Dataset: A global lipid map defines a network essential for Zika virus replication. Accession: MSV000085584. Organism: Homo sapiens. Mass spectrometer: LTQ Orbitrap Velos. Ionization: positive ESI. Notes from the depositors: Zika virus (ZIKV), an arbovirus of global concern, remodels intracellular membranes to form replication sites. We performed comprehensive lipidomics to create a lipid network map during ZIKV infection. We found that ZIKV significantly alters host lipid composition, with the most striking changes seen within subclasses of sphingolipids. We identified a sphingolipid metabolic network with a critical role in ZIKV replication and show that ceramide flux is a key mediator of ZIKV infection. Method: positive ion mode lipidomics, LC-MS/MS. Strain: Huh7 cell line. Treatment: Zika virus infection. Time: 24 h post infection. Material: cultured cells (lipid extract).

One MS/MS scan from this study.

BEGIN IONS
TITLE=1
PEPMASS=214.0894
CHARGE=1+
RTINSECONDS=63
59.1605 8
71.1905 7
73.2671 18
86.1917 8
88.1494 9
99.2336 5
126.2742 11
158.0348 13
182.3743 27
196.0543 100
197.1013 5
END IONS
Tentative composition C10H16NO2S+. (p = 0.55).
Peaks:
- 196.0543 = C10H12O2S+•
